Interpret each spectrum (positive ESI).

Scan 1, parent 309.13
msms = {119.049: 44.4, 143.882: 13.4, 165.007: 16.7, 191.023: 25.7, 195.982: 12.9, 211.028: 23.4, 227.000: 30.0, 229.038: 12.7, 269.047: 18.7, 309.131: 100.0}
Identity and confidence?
Likely iron adduct ion: FeC11H29N2O2S+. (p = 0.67). Eluted at 738 s.

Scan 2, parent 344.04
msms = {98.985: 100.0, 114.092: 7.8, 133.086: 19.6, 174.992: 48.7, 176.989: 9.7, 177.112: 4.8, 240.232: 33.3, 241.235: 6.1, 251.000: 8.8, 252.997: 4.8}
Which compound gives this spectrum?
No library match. Formula: undetermined. Low-mass fragments fit 133.086 C6H13O3+, 114.092 C6H12NO+. Eluted at 738 s.

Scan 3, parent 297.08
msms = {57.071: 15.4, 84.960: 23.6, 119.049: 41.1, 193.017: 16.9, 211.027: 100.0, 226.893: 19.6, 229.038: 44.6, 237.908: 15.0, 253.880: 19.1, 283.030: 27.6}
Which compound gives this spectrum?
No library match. Formula: undetermined. Low-mass fragments fit 57.071 C4H9+. Eluted at 739 s.

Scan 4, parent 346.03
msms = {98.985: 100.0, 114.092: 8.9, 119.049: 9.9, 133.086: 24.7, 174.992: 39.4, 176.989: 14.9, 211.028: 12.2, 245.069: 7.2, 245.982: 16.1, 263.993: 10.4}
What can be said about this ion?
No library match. Formula: undetermined. Low-mass fragments fit 133.086 C6H13O3+, 114.092 C6H12NO+. Eluted at 739 s.

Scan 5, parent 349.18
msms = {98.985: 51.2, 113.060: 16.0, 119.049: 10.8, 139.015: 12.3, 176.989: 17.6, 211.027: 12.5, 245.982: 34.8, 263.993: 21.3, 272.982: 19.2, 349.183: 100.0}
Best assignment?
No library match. Formula: undetermined. Low-mass fragments fit 113.060 C6H9O2+. Eluted at 740 s.

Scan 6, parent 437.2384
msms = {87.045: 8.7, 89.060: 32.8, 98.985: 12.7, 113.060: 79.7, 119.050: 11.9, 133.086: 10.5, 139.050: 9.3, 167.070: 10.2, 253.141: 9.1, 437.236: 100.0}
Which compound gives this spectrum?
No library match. Formula: undetermined. Low-mass fragments fit 139.050 C6H7N2O2+, 133.086 C6H13O3+, 113.060 C6H9O2+, 89.060 C4H9O2+, 87.045 C4H7O2+. Eluted at 740 s.

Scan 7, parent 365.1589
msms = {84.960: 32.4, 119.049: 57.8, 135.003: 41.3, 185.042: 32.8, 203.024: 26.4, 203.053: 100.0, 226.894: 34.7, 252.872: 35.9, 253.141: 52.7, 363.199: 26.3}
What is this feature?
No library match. Formula: undetermined. Eluted at 741 s.

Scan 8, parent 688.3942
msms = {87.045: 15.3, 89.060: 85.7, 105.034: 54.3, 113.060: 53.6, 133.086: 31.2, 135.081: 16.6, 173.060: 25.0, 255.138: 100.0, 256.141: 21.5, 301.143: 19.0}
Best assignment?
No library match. Formula: undetermined. Low-mass fragments fit 113.060 C6H9O2+, 89.060 C4H9O2+, 87.045 C4H7O2+. Eluted at 741 s.

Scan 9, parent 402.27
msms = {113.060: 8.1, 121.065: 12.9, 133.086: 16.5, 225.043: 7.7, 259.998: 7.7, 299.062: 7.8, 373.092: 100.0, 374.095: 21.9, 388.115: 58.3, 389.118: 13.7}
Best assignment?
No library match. Formula: undetermined. Low-mass fragments fit 133.086 C6H13O3+, 121.065 C8H9O+, 113.060 C6H9O2+. Eluted at 742 s.

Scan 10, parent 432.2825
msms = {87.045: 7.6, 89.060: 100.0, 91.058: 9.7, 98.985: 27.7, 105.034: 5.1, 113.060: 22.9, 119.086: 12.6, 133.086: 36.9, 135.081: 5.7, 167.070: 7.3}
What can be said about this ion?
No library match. Formula: undetermined. Low-mass fragments fit 135.081 C9H11O+, 133.086 C6H13O3+, 119.086 C9H11+, 113.060 C6H9O2+, 89.060 C4H9O2+, 87.045 C4H7O2+. Eluted at 742 s.

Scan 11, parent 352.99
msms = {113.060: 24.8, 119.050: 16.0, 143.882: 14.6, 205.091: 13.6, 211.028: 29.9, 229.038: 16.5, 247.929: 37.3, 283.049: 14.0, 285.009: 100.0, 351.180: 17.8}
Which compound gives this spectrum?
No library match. Formula: undetermined. Low-mass fragments fit 113.060 C6H9O2+. Eluted at 742 s.

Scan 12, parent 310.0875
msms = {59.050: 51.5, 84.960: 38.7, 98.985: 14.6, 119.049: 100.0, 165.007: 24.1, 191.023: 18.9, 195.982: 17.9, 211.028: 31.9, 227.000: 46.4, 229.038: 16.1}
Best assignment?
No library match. Formula: undetermined. Low-mass fragments fit 59.050 C3H7O+. Eluted at 744 s.

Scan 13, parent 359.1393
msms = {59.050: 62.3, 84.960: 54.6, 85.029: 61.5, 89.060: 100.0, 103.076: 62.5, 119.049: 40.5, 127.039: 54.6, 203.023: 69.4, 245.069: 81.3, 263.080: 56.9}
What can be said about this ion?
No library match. Formula: undetermined. Low-mass fragments fit 127.039 C6H7O3+, 103.076 C5H11O2+, 89.060 C4H9O2+, 85.029 C4H5O2+, 59.050 C3H7O+. Eluted at 744 s.

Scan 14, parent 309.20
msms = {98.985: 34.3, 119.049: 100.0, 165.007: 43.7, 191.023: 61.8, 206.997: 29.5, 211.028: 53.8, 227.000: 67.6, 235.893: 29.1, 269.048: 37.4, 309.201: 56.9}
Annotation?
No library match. Formula: undetermined. Eluted at 744 s.

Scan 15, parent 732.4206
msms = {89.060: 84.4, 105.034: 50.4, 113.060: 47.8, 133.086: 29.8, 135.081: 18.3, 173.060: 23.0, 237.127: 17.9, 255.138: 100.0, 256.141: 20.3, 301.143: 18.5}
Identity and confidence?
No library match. Formula: undetermined. Low-mass fragments fit 113.060 C6H9O2+, 89.060 C4H9O2+. Eluted at 744 s.

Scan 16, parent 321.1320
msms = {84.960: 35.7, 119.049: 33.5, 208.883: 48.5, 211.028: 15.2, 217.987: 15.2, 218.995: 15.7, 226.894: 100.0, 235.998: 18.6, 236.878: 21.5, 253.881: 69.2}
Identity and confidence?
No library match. Formula: undetermined. Eluted at 744 s.

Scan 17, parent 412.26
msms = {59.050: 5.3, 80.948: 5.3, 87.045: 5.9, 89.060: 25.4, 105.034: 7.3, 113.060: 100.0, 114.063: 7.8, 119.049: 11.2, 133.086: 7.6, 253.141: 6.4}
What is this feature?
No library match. Formula: undetermined. Low-mass fragments fit 133.086 C6H13O3+, 113.060 C6H9O2+, 89.060 C4H9O2+, 87.045 C4H7O2+, 59.050 C3H7O+. Eluted at 745 s.

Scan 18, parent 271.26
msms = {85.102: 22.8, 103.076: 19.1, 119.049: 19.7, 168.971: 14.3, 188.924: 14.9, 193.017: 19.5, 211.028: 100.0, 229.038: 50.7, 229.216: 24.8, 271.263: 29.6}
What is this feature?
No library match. Formula: undetermined. Eluted at 745 s.

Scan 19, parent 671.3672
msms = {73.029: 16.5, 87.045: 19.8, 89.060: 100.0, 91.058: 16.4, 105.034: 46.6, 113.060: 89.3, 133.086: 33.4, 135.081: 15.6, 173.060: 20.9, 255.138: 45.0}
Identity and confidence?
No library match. Formula: undetermined. Low-mass fragments fit 135.081 C9H11O+, 113.060 C6H9O2+, 89.060 C4H9O2+, 87.045 C4H7O2+, 73.029 C3H5O2+. Eluted at 746 s.

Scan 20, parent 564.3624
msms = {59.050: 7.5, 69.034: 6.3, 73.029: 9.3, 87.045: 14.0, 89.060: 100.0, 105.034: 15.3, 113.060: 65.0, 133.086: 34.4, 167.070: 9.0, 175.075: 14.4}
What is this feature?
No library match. Formula: undetermined. Low-mass fragments fit 113.060 C6H9O2+, 89.060 C4H9O2+, 87.045 C4H7O2+, 73.029 C3H5O2+, 69.034 C4H5O+, 59.050 C3H7O+. Eluted at 746 s.

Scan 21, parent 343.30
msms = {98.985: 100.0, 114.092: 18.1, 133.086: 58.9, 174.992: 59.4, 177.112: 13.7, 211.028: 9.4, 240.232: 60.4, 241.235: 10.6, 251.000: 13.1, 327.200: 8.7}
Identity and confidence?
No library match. Formula: undetermined. Low-mass fragments fit 114.092 C6H12NO+. Eluted at 746 s.

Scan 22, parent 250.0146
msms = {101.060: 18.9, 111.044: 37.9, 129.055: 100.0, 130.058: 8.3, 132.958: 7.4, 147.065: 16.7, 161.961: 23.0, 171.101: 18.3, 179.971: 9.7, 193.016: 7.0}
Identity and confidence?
Likely iron adduct ion: FeC8H10N4O2+. (p = 0.82). Eluted at 747 s.

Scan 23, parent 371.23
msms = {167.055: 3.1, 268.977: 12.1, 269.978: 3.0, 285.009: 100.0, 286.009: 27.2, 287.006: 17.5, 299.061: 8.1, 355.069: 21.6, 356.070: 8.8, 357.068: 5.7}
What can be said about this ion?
Likely siloxane background ion. (p = 0.95). Eluted at 747 s.

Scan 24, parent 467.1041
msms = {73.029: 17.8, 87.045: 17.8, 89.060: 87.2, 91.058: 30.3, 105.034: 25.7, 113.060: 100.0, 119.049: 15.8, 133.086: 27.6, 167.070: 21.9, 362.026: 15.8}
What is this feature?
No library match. Formula: undetermined. Low-mass fragments fit 133.086 C6H13O3+, 113.060 C6H9O2+, 89.060 C4H9O2+, 87.045 C4H7O2+, 73.029 C3H5O2+. Eluted at 748 s.

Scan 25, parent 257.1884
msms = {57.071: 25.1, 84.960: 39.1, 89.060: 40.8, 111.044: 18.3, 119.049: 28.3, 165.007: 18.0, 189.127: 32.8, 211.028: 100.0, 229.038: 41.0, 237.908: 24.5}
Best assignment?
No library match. Formula: undetermined. Low-mass fragments fit 89.060 C4H9O2+, 57.071 C4H9+. Eluted at 748 s.

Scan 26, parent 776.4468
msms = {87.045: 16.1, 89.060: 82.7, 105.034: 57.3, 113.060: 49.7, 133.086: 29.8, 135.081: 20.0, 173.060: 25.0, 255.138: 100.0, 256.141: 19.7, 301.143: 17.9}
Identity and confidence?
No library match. Formula: undetermined. Low-mass fragments fit 113.060 C6H9O2+, 89.060 C4H9O2+, 87.045 C4H7O2+. Eluted at 749 s.

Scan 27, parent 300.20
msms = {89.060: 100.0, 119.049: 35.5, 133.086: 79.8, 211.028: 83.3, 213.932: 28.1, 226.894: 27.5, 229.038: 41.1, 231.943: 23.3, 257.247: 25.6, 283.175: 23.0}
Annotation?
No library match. Formula: undetermined. Low-mass fragments fit 89.060 C4H9O2+. Eluted at 749 s.

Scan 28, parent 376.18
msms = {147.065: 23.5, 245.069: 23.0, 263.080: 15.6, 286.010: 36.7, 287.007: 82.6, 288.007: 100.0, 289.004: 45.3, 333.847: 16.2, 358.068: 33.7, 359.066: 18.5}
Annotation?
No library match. Formula: undetermined. Eluted at 751 s.

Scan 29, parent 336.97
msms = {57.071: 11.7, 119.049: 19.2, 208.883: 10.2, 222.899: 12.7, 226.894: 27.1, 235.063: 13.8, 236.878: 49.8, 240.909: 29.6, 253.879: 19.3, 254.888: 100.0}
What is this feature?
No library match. Formula: undetermined. Low-mass fragments fit 57.071 C4H9+. Eluted at 752 s.

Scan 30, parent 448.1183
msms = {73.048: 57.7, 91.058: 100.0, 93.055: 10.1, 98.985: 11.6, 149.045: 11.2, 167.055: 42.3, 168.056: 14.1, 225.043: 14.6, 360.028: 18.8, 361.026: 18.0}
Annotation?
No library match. Formula: undetermined. Low-mass fragments fit 93.055 C3H9O3+. Eluted at 753 s.

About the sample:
Source: Theonella swinhoei
Acquired on: Q Exactive
Preparation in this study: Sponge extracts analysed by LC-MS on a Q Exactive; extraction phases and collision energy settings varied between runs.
Title: Theonella swinhoei (white chemotype)
Repository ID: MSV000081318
